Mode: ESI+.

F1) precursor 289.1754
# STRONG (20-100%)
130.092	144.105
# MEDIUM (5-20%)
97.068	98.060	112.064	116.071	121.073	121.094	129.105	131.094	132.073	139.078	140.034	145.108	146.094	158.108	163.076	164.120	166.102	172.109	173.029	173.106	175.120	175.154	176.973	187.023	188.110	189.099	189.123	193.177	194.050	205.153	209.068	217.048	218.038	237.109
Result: C13H25N2O5+; most likely C13H24N2O5 as [M+H]+. No structure assigned. Some main peaks are unassigned, so the spectrum may be mixed. RT = 100 s

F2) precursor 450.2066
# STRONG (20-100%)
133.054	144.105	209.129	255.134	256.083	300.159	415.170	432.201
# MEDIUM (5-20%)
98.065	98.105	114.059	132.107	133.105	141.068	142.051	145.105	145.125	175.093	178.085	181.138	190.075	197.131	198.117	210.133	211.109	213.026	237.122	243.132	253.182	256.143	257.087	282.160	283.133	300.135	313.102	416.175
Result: Losses from the precursor: H2O to 432.201. Fragments with one fitting formula: 142.051 C6H8NO3+. No formula scored well. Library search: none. RT = 133 s

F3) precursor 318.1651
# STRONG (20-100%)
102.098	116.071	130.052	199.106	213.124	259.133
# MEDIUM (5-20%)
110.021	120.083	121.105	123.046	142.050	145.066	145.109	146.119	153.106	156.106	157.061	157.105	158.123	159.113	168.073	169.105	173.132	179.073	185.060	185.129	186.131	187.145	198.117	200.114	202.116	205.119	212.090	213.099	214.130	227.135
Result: Tentative composition C13H24N3O6+. This spectrum alone may not be enough to confirm it. RT = 144 s

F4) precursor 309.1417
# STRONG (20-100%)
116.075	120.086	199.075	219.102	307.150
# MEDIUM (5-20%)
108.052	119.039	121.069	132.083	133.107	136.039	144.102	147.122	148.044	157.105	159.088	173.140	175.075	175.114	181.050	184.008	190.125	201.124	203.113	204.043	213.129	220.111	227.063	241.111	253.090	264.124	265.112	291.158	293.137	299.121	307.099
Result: Tentative composition C15H21N2O5+. This spectrum alone may not be enough to confirm it. Some main peaks are unassigned, so the spectrum may be mixed. RT = 151 s

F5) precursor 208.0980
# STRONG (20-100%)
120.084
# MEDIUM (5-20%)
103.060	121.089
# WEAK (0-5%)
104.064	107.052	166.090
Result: Tentative composition C11H14NO3+. A better scan would help confirm this. Some main peaks are unassigned, so the spectrum may be mixed. RT = 169 s

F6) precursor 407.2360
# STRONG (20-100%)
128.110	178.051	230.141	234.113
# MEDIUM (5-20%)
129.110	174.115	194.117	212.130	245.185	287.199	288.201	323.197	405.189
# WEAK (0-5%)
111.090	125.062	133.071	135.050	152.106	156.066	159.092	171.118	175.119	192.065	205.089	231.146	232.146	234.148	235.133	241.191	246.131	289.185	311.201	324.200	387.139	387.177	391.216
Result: Tentative composition C18H35N2O8+. Some main peaks are unassigned, so the spectrum may be mixed. RT = 199 s

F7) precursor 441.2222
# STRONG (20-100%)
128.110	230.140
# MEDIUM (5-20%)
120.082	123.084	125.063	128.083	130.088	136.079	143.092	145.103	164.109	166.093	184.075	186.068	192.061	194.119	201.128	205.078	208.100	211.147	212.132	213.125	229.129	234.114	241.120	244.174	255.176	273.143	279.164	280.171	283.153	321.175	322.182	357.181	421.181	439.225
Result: Fragments with one fitting formula: 145.103 C11H13+, 120.082 C8H10N+. No formula scored well. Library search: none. RT = 206 s

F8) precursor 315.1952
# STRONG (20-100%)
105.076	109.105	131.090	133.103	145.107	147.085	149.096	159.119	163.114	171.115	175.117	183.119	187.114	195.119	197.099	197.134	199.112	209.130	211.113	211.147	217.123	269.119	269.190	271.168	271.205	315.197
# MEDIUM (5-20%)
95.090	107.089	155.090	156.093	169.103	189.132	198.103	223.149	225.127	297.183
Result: Ion formula C20H27O3+; adduct and structure open. RT = 232 s

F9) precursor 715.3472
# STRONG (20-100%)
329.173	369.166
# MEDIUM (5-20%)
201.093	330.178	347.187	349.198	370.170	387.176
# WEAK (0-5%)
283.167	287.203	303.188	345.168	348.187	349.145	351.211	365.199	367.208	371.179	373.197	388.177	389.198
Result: Tentative composition C40H52NaO10+. RT = 240 s.
Peak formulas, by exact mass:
  m/z 201.093 C13H13O2+
  m/z 329.173 C18H26NaO4+
  m/z 367.208 C27H27O+
  m/z 369.166 C29H21+

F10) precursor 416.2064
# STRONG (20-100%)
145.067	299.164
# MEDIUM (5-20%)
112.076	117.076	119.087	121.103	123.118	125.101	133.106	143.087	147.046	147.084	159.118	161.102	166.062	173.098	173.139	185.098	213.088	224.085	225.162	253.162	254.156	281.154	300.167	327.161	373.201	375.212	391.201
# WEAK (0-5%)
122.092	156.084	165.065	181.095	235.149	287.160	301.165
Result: Tentative composition C23H30NO6+. RT = 256 s.
Peak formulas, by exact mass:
  m/z 112.076 C6H10NO+
  m/z 119.087 C9H11+
  m/z 123.118 C9H15+
  m/z 143.087 C11H11+
  m/z 145.067 C10H9O+
  m/z 159.118 C12H15+
  m/z 185.098 C13H13O+
  m/z 235.149 C18H19+ (C5H11NO6 lost)
  m/z 254.156 C17H20NO+ (C6H10O5 lost)
  m/z 281.154 C19H21O2+ (C4H9NO4 lost)
  m/z 299.164 C19H23O3+ (C4H7NO3 lost)
  m/z 301.165 C15H25O6+ (C8H5N lost)
  m/z 327.161 C20H23O4+ (C3H7NO2 lost)
  m/z 373.201 C22H29O5+ (HNCO lost)
  m/z 391.201 C21H29NO6+•

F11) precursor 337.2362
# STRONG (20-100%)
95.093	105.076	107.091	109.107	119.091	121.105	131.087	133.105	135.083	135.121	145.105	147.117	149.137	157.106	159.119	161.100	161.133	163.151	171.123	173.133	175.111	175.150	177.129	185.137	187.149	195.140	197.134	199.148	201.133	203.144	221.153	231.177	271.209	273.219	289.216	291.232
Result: Ion formula C20H33O4+; adduct and structure open. Some main peaks are unassigned, so the spectrum may be mixed. RT = 284 s

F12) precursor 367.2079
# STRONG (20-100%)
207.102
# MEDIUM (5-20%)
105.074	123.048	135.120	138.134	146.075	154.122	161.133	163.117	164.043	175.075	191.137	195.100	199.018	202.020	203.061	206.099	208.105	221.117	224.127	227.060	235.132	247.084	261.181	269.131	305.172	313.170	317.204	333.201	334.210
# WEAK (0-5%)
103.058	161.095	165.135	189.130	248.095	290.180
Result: Tentative composition C18H32NaO6+. A better scan would help confirm this. Some main peaks are unassigned, so the spectrum may be mixed. RT = 314 s

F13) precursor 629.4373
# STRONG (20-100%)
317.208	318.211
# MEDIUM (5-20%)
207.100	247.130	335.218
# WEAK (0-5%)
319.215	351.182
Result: Tentative composition C36H62NaO7+. Another ion of the same compound would help confirm this. RT = 373 s

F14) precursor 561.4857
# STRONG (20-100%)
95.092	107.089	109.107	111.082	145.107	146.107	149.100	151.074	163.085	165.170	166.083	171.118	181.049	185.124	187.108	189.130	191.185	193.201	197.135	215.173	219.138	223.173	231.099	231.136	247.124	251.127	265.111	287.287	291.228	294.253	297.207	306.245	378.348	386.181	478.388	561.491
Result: Tentative composition C36H65O4+. A better scan would help confirm this. RT = 383 s

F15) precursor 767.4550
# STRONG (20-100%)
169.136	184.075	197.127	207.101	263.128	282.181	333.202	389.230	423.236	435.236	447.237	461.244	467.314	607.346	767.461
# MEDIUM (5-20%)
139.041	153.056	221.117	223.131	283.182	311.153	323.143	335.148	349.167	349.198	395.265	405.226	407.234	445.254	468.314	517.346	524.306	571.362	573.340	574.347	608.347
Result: Fragments with one fitting formula: 169.136 C9H17N2O+, 139.041 C7H7O3+. No formula scored well. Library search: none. RT = 399 s

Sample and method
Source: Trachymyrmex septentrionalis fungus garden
Acquired on: maXis
Study design: Fungus gardens of the fungus-growing ant Trachymyrmex septentrionalis were treated with Trichoderma sp. JKS1884 or PBS control or left untreated (dry), with or without ants. Fungus garden and ant extracts were sampled at day 0, 2 and 4 to follow metabolite changes during colonization.
Extract: dichloromethane:methanol 2:1
Treatment: untreated (dry)
Time: day 2
Material: fungus garden
Project: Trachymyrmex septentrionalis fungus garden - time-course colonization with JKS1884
